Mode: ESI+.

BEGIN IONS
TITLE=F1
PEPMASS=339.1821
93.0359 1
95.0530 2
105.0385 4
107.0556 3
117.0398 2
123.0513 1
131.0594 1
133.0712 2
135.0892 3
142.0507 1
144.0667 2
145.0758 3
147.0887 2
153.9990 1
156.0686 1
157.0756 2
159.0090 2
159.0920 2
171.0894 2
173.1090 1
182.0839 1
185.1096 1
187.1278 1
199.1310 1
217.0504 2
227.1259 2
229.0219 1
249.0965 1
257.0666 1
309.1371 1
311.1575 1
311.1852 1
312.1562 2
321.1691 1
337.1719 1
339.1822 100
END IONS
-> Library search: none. No confident formula. Low-mass fragments fit 159.0920 C10H11N2+, 157.0756 C10H9N2+, 145.0758 C9H9N2+. RT = 4.4 min

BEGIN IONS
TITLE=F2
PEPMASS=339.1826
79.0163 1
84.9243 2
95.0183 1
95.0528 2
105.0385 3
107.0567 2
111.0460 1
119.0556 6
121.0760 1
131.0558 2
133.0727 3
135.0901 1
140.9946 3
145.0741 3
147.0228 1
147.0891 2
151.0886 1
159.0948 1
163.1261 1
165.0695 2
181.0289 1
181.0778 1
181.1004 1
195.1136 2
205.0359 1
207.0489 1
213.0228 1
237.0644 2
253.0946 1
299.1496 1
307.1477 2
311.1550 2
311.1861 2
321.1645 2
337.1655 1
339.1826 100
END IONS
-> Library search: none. No confident formula. Neutral losses: CO to 311.1861. Low-mass fragments fit 121.0760 C7H9N2+. RT = 4.4 min

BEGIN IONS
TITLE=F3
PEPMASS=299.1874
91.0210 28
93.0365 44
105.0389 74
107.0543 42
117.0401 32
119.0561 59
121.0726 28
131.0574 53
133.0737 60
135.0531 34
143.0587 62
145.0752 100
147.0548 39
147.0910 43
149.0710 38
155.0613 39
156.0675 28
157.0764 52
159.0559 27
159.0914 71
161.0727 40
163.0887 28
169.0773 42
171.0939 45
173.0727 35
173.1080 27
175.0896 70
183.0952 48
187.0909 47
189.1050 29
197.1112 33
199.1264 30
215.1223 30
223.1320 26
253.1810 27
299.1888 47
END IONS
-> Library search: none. No confident formula. Neutral losses: CH2O2 to 253.1810. Low-mass fragments fit 159.0914 C10H11N2+, 157.0764 C10H9N2+. RT = 4.4 min

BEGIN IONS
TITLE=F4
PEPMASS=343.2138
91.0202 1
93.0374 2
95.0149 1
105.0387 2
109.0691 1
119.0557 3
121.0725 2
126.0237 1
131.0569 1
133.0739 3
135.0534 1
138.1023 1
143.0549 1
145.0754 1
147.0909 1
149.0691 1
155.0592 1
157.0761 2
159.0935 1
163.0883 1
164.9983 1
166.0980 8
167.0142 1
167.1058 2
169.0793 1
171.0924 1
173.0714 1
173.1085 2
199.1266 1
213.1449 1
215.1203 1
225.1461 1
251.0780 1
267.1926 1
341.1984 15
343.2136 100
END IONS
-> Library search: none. Formula candidates: C19H27N4O2+ (score 0.09, explains 41%). Low-mass fragments fit 157.0761 C10H9N2+, 138.1023 C7H12N3+. RT = 4.4 min

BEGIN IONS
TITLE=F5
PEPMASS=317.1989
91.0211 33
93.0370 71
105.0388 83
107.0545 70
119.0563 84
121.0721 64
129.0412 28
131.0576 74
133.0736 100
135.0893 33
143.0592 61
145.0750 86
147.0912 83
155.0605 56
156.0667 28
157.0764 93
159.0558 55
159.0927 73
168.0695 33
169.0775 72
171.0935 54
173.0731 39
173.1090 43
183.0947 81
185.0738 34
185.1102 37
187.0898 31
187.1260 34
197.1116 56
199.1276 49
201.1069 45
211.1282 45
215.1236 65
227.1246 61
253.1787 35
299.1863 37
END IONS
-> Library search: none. No confident formula. Low-mass fragments fit 157.0764 C10H9N2+, 147.0912 C9H11N2+. RT = 4.4 min

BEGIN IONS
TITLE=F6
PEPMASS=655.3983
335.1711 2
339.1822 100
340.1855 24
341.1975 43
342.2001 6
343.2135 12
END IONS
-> Best ion formula, uncertain: C40H56NaO6+. RT = 4.5 min

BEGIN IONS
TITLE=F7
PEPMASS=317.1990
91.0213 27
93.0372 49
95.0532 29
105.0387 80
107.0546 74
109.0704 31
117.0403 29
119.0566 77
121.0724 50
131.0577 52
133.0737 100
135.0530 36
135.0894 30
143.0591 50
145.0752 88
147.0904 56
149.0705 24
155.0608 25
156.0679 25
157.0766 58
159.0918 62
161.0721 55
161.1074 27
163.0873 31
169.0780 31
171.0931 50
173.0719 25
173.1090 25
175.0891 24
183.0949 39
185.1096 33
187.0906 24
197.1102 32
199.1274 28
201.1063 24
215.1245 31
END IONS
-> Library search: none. No confident formula. Low-mass fragments fit 161.1074 C10H13N2+, 159.0918 C10H11N2+, 157.0766 C10H9N2+, 155.0608 C10H7N2+. RT = 4.5 min

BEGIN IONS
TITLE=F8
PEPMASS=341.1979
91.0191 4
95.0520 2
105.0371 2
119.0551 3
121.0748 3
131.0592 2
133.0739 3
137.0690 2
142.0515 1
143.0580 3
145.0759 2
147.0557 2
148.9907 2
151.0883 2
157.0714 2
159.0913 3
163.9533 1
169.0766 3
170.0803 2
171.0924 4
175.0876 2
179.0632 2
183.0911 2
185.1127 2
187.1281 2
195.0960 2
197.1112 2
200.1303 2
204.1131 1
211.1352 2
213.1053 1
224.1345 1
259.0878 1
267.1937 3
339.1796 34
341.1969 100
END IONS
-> Best ion formula, uncertain: C18H29O6+. May be an in-source fragment. RT = 4.5 min

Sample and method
Organism or sample type: Sarcophyton glaucum
MS platform: maXis
Setting: marine, 5-30 m depth
Material: soft coral, dried
Method: C18 reverse phase, ESI positive, maXis
Extract: dichloromethane-methanol (1:1)
Study: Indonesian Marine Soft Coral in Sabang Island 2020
Tags: Diterpenoid, Cembrane, Sabang Island
